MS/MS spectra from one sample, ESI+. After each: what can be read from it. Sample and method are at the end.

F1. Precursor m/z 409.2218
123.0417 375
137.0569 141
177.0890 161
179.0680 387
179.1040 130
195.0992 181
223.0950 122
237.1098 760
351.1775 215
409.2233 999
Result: Formula: undetermined. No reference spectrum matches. tR 7.3 min.

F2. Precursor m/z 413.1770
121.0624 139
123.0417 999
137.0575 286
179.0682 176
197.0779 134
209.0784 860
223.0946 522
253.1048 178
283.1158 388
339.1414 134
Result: Ion C18H30NaO9+, likely [M+Na]+ of C18H30O9; structure open. tR 7.2 min.
Peak assignments: m/z 339.1414 C15H24NaO7+ (C3H6O2 lost); m/z 283.1158 C12H20NaO6+ (C6H10O3 lost); m/z 253.1048 C11H18NaO5+ (C7H12O4 lost); m/z 223.0946 C10H16NaO4+ (C8H14O5 lost); m/z 209.0784 C9H14NaO4+; m/z 197.0779 C8H14NaO4+; m/z 179.0682 C8H12NaO3+; m/z 121.0624 C6H10NaO+

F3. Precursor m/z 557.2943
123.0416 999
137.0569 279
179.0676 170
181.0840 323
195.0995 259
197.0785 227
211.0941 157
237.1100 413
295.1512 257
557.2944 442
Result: Formula: undetermined. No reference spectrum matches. tR 7.2 min.

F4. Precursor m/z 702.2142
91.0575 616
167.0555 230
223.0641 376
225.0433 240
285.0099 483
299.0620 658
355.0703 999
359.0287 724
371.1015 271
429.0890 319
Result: Reads as siloxane background ion. tR 7.2 min.

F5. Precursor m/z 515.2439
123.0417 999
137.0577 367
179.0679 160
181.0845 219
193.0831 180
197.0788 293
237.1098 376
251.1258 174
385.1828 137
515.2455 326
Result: Ion C23H40NaO11+, likely [M+Na]+ of C23H40O11; structure open. tR 7.3 min.
Peak assignments: m/z 515.2455 precursor; m/z 385.1828 C17H30NaO8+ (C6H10O3 lost); m/z 251.1258 C12H20NaO4+; m/z 237.1098 C11H18NaO4+; m/z 197.0788 C8H14NaO4+; m/z 193.0831 C9H14NaO3+; m/z 181.0845 C8H14NaO3+; m/z 179.0679 C8H12NaO3+

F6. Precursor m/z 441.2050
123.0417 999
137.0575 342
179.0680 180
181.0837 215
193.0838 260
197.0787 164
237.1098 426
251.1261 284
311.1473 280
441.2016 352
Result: Reads as magnesium adduct ion (MgC17H34N2O8Na+). tR 7.3 min.

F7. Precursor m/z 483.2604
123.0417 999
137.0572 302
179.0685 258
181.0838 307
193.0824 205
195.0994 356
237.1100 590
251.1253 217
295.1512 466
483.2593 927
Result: Formula: undetermined. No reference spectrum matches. tR 7.1 min.

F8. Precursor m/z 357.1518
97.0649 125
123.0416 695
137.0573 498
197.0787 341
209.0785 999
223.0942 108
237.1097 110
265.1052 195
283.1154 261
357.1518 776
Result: Ion C15H26NaO8+, likely [M+Na]+ of C15H26O8; structure open. tR 7.1 min.
Peak assignments: m/z 357.1518 precursor; m/z 283.1154 C12H20NaO6+ (C3H6O2 lost); m/z 265.1052 C12H18NaO5+ (C3H8O3 lost); m/z 237.1097 C11H18NaO4+ (C4H8O4 lost); m/z 223.0942 C10H16NaO4+ (C5H10O4 lost); m/z 209.0785 C9H14NaO4+ (C6H12O4 lost); m/z 197.0787 C8H14NaO4+ (C7H12O4 lost); m/z 97.0649 C6H9O+

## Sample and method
Instrument: Q Exactive
Run type: blank
Data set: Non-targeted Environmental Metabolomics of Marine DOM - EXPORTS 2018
